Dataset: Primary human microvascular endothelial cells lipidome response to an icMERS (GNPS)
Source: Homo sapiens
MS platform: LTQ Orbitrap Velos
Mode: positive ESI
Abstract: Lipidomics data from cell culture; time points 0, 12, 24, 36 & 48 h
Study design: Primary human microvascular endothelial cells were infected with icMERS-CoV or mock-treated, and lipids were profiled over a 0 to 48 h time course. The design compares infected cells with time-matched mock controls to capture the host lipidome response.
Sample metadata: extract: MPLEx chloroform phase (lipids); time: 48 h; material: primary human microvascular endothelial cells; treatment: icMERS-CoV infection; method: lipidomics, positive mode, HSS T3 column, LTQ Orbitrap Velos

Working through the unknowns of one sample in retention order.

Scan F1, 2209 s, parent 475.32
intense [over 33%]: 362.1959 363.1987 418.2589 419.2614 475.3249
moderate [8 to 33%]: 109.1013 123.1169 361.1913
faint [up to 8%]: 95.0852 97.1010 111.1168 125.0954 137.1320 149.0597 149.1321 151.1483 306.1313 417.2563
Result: Fragments with one fitting formula: 151.1483 C11H19+, 137.1320 C10H17+, 123.1169 C9H15+, 111.1168 C8H15+, 109.1013 C8H13+, 97.1010 C7H13+, 95.0852 C7H11+. No confident formula. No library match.

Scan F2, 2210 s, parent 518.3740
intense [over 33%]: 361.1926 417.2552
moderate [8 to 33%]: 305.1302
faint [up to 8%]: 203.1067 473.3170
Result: No confident formula. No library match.

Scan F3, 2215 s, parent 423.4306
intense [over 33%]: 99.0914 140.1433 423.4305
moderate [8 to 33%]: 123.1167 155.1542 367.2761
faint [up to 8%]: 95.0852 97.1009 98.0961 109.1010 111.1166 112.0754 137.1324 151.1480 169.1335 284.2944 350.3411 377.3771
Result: Fragments with one fitting formula: 155.1542 C9H19N2+, 140.1433 C9H18N+, 137.1324 C10H17+, 123.1167 C9H15+, 111.1166 C8H15+, 109.1010 C8H13+, 99.0914 C5H11N2+, 98.0961 C6H12N+, 97.1009 C7H13+, 95.0852 C7H11+. No confident formula. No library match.

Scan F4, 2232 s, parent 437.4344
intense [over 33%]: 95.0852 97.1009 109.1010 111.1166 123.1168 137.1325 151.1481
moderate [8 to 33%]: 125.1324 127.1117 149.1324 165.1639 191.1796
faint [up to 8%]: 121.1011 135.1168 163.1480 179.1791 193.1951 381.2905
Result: Fragments with one fitting formula: 165.1639 C12H21+, 163.1480 C12H19+, 151.1481 C11H19+, 149.1324 C11H17+, 137.1325 C10H17+, 135.1168 C10H15+, 127.1117 C8H15O+, 125.1324 C9H17+, 123.1168 C9H15+, 121.1011 C9H13+, 111.1166 C8H15+, 109.1010 C8H13+, 97.1009 C7H13+, 95.0852 C7H11+. No confident formula. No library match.

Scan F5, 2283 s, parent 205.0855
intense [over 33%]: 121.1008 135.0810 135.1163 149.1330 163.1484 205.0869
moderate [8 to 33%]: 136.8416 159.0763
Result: Fragments with one fitting formula: 135.0810 C9H11O+. No confident formula. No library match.

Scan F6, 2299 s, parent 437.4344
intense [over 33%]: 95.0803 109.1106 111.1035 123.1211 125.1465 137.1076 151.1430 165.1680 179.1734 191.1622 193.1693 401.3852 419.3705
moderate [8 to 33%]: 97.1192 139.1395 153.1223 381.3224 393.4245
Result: Fragments with one fitting formula: 137.1076 C8H13N2+. No confident formula. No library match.

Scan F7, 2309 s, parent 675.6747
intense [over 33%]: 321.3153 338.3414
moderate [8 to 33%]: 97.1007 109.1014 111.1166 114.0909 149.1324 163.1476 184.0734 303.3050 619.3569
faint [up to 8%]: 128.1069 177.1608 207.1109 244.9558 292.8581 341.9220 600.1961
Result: The ion at 338.3414 would be the monomer if this is a proton-bound dimer. Fragments with one fitting formula: 163.1476 C12H19+, 149.1324 C11H17+, 128.1069 C7H14NO+, 111.1166 C8H15+, 109.1014 C8H13+, 97.1007 C7H13+. No confident formula. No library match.

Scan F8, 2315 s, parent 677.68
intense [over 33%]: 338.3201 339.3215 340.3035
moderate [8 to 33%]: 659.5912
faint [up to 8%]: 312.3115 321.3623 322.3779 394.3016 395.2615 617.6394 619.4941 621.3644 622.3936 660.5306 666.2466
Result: Ion formula probably C44H87N2O2+. The selected precursor is its M+2 isotope peak.

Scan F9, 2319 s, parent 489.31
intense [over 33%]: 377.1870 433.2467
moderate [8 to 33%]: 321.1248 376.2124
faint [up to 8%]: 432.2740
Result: No confident formula. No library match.

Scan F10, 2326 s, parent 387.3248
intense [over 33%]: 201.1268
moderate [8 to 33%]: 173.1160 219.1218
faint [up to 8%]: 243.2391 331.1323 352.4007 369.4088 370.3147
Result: No confident formula. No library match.

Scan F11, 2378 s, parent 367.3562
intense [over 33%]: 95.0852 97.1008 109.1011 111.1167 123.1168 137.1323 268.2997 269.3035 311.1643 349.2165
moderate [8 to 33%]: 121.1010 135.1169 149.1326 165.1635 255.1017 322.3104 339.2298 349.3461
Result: Fragments with one fitting formula: 165.1635 C12H21+, 149.1326 C11H17+, 137.1323 C10H17+, 135.1169 C10H15+, 123.1168 C9H15+, 121.1010 C9H13+, 111.1167 C8H15+, 109.1011 C8H13+, 97.1008 C7H13+, 95.0852 C7H11+. No confident formula. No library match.

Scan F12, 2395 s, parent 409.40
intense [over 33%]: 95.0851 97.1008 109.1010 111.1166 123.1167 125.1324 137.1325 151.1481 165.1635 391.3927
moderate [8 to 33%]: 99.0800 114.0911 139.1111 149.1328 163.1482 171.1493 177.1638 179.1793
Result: Fragments with one fitting formula: 171.1493 C9H19N2O+, 165.1635 C12H21+, 163.1482 C12H19+, 151.1481 C11H19+, 149.1328 C11H17+, 137.1325 C10H17+, 125.1324 C9H17+, 123.1167 C9H15+, 111.1166 C8H15+, 109.1010 C8H13+, 97.1008 C7H13+, 95.0851 C7H11+. No confident formula. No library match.

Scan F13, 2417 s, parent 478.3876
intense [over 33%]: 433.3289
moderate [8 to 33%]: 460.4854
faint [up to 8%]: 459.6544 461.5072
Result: No confident formula. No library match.

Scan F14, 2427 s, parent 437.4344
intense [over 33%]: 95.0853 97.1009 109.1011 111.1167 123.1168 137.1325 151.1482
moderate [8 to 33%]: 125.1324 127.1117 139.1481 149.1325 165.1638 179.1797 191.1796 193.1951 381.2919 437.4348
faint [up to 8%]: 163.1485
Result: Fragments with one fitting formula: 165.1638 C12H21+, 163.1485 C12H19+, 151.1482 C11H19+, 149.1325 C11H17+, 139.1481 C10H19+, 137.1325 C10H17+, 127.1117 C8H15O+, 125.1324 C9H17+, 123.1168 C9H15+, 111.1167 C8H15+, 109.1011 C8H13+, 97.1009 C7H13+, 95.0853 C7H11+. No confident formula. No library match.

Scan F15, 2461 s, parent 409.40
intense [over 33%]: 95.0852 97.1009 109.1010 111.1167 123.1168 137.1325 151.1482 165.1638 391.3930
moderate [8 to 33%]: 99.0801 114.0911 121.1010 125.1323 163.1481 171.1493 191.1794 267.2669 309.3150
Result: Fragments with one fitting formula: 171.1493 C9H19N2O+, 165.1638 C12H21+, 163.1481 C12H19+, 151.1482 C11H19+, 137.1325 C10H17+, 125.1323 C9H17+, 123.1168 C9H15+, 121.1010 C9H13+, 111.1167 C8H15+, 109.1010 C8H13+, 97.1009 C7H13+, 95.0852 C7H11+. No confident formula. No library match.

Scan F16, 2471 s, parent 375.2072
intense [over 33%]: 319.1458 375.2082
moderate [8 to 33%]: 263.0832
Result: No confident formula. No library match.

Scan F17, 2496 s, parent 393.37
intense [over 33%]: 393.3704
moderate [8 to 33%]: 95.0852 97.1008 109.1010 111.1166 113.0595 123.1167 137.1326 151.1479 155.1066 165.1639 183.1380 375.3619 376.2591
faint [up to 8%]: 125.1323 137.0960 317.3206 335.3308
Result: Fragments with one fitting formula: 165.1639 C12H21+, 155.1066 C9H15O2+, 151.1479 C11H19+, 137.1326 C10H17+, 137.0960 C9H13O+, 125.1323 C9H17+, 123.1167 C9H15+, 111.1166 C8H15+, 109.1010 C8H13+, 97.1008 C7H13+, 95.0852 C7H11+. No confident formula. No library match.

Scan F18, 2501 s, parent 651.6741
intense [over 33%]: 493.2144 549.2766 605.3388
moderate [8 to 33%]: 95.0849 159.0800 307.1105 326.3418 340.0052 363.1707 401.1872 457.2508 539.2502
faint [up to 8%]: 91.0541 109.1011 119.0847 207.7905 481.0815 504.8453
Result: Fragments with one fitting formula: 119.0847 C9H11+, 109.1011 C8H13+, 95.0849 C7H11+, 91.0541 C7H7+. No confident formula. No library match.

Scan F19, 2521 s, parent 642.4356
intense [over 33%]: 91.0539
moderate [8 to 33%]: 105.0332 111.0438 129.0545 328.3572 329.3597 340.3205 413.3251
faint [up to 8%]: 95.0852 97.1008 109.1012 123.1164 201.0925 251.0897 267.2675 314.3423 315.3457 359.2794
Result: Fragments with one fitting formula: 129.0545 C6H9O3+, 91.0539 C7H7+. No confident formula. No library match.

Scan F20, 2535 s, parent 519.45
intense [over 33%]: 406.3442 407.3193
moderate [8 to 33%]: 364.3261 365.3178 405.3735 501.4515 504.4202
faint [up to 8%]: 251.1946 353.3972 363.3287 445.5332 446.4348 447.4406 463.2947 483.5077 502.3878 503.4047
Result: No confident formula. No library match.

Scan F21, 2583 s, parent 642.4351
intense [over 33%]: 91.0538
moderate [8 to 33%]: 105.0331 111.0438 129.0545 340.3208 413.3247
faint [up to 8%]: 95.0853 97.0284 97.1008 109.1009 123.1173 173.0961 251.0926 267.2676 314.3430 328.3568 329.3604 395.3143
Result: Fragments with one fitting formula: 129.0545 C6H9O3+, 91.0538 C7H7+. No confident formula. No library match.

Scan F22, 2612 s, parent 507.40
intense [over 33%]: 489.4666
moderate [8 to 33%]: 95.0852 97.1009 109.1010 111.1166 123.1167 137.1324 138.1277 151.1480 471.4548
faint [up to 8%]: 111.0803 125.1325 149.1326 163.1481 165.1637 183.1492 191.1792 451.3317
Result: Fragments with one fitting formula: 165.1637 C12H21+, 163.1481 C12H19+, 151.1480 C11H19+, 149.1326 C11H17+, 138.1277 C9H16N+, 137.1324 C10H17+, 125.1325 C9H17+, 123.1167 C9H15+, 111.1166 C8H15+, 111.0803 C7H11O+, 109.1010 C8H13+, 97.1009 C7H13+, 95.0852 C7H11+. No confident formula. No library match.

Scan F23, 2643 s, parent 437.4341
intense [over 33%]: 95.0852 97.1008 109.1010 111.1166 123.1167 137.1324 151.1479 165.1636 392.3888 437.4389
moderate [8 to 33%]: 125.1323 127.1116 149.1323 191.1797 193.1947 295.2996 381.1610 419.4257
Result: Fragments with one fitting formula: 165.1636 C12H21+, 151.1479 C11H19+, 149.1323 C11H17+, 137.1324 C10H17+, 125.1323 C9H17+, 123.1167 C9H15+, 111.1166 C8H15+, 109.1010 C8H13+, 97.1008 C7H13+, 95.0852 C7H11+. No confident formula. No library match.

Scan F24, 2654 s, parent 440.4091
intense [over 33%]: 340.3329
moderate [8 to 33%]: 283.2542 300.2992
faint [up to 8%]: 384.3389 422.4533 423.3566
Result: No confident formula. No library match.

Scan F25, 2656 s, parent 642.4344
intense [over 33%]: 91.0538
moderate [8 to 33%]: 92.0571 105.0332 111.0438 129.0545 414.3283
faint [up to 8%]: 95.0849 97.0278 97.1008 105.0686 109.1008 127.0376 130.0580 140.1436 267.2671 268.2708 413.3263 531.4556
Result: Fragments with one fitting formula: 129.0545 C6H9O3+, 91.0538 C7H7+. No confident formula. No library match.
